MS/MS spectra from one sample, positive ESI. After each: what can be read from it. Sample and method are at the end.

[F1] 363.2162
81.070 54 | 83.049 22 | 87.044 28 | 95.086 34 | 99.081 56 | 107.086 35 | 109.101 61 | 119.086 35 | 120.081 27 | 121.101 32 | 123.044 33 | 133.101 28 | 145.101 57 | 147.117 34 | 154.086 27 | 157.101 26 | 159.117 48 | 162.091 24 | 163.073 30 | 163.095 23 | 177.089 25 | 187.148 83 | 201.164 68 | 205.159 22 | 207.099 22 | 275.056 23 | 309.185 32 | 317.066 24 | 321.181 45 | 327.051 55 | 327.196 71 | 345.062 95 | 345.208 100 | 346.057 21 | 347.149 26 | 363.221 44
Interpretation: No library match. No confident formula. Losses from the precursor: 2 H2O to 327.196, 3 H2O to 309.185, C6H10O5 to 201.164. Fragments with one fitting formula: 159.117 C12H15+, 145.101 C11H13+, 109.101 C8H13+, 99.081 C6H11O+, 81.070 C6H9+. It comes off at 4.4 min.

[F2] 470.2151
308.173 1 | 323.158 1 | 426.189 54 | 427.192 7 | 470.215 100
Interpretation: Likely formula C24H33NO7 ([M+Na]+, ion C24H33NNaO7+). Estimated probability 0.81. It comes off at 4.4 min.

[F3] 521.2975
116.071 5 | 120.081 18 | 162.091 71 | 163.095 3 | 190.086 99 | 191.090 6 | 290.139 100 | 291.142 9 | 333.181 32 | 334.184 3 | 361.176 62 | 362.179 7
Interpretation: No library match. No confident formula. Fragments with one fitting formula: 120.081 C8H10N+, 116.071 C5H10NO2+. Commonly read as 120.081 (phenylalanine immonium), though other structures fit. It comes off at 4.3 min.

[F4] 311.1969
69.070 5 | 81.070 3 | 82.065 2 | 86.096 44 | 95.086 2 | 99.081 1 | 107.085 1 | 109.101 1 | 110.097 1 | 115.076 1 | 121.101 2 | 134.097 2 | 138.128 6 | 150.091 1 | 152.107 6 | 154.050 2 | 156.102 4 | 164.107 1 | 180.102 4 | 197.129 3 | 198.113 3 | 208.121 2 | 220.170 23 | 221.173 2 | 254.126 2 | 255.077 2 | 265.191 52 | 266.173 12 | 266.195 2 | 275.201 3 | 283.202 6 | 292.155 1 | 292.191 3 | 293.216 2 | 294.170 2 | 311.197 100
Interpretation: Tentative composition C16H27N2O4+. This scan alone may not settle the call. Estimated probability 0.68. It comes off at 4.4 min.

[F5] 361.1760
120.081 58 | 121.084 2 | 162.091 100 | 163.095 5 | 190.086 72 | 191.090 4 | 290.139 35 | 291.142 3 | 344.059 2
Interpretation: Tentative composition C19H25N2O5+. Estimated probability 0.51. It comes off at 4.3 min.

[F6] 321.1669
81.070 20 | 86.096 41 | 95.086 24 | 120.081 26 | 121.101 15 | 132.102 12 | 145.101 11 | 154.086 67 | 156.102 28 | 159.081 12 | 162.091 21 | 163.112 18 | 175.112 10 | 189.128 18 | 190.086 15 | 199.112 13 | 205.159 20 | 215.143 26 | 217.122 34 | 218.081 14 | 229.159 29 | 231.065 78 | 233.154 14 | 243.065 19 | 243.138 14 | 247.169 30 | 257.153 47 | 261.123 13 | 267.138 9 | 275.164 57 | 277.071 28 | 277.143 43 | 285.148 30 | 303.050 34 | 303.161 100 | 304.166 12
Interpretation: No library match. No confident formula. Fragments with one fitting formula: 156.102 C8H14NO2+, 154.086 C8H12NO2+, 120.081 C8H10N+, 95.086 C7H11+, 86.096 C5H12N+. Commonly read as 120.081 (phenylalanine immonium), 86.096 (leucine or isoleucine immonium), though other structures fit. It comes off at 4.4 min.

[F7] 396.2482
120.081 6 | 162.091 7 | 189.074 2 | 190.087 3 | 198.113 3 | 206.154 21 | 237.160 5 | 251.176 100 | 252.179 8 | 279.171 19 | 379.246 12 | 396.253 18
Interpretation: Tentative composition C20H34N3O5+. Estimated probability 0.73. It comes off at 4.3 min.

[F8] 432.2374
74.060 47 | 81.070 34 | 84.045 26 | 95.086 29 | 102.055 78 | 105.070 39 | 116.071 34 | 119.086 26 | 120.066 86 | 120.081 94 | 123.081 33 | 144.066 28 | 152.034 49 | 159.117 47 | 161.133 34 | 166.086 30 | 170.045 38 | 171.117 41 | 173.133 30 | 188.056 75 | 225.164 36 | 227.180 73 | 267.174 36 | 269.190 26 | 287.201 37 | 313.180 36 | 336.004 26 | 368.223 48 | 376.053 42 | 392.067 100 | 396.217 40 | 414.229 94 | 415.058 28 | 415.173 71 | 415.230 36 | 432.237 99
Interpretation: Tentative composition C24H34NO6+. Estimated probability 0.73. It comes off at 4.4 min.

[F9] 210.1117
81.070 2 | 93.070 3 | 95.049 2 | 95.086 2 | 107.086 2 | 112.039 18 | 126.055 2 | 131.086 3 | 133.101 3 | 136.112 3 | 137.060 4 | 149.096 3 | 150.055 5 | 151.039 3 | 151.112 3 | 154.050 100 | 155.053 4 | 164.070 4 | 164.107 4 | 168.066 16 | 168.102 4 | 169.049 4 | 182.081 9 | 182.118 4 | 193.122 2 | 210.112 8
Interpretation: Likely formula C11H15NO3 ([M+H]+, ion C11H16NO3+). Estimated probability 0.90. It comes off at 4.3 min.

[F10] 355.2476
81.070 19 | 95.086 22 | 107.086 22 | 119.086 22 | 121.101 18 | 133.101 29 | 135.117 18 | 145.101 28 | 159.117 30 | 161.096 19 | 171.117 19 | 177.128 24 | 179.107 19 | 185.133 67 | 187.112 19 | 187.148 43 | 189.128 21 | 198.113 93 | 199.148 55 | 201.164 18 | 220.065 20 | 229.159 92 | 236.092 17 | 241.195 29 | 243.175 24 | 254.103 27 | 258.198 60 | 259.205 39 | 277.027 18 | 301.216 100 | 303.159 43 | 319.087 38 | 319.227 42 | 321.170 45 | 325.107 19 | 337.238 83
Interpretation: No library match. No confident formula. Losses from the precursor: H2O to 337.238, 2 H2O to 319.227, 3 H2O to 301.216. Fragments with one fitting formula: 145.101 C11H13+, 133.101 C10H13+, 119.086 C9H11+, 107.086 C8H11+, 95.086 C7H11+. It comes off at 4.3 min.

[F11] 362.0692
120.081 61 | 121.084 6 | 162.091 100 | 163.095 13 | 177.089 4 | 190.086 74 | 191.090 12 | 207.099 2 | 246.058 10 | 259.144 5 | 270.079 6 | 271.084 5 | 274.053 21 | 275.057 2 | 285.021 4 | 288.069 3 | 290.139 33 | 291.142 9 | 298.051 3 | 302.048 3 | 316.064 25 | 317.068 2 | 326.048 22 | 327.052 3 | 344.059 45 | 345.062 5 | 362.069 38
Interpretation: Likely metal adduct ion. Estimated probability 0.54. It comes off at 4.3 min.

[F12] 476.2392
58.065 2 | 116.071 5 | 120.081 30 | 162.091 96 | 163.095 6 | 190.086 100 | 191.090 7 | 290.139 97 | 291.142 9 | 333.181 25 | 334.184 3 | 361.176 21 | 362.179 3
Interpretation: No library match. Candidate ion formulas, none certain: C24H34N3O7+ 0.49. Fragments with one fitting formula: 120.081 C8H10N+, 116.071 C5H10NO2+. Commonly read as 120.081 (phenylalanine immonium), though other structures fit. It comes off at 4.3 min.

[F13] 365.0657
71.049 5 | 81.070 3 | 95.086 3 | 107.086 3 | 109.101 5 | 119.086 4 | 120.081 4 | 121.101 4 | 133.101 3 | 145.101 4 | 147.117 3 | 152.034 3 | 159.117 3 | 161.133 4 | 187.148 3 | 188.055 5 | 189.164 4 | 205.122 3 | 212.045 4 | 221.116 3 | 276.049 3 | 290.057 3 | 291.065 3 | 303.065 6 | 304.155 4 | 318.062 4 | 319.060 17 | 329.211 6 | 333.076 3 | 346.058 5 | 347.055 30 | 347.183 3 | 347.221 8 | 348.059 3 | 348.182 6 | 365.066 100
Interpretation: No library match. Candidate ion formulas, none certain: C12H19N2O7P2+ 0.09. Losses from the precursor: H2O to 347.055, CH2O2 to 319.060. Fragments with one fitting formula: 145.101 C11H13+, 121.101 C9H13+, 120.081 C8H10N+, 109.101 C8H13+, 71.049 C4H7O+. It comes off at 4.3 min.

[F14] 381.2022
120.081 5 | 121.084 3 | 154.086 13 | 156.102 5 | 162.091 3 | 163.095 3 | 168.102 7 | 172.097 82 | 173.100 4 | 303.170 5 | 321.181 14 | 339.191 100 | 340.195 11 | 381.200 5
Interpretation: Tentative composition C19H29N2O6+. Estimated probability 0.74. It comes off at 4.4 min.

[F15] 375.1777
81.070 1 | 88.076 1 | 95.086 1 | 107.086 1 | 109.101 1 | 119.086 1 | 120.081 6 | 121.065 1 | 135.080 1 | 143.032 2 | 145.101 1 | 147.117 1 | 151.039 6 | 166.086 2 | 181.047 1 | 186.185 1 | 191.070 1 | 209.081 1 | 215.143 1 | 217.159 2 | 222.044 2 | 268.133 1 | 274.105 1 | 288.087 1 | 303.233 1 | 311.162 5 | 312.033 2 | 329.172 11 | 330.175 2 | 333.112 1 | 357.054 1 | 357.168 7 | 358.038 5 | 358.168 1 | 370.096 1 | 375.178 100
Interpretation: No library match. No confident formula. Losses from the precursor: H2O to 357.168, CH2O2 to 329.172, CH2O2 + H2O to 311.162. Fragments with one fitting formula: 120.081 C8H10N+, 109.101 C8H13+, 95.086 C7H11+, 88.076 C4H10NO+, 81.070 C6H9+. Commonly read as 120.081 (phenylalanine immonium), though other structures fit. It comes off at 4.4 min.

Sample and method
Organism or sample type: Alternaria
MS platform: Q Exactive
Time: 3 weeks
Extract: ethyl acetate
Method: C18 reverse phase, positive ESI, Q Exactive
Material: fungal culture extract
Study: Chemical and Genetic Fungal Diversity
Tags: LCMS, ALTERNARIA
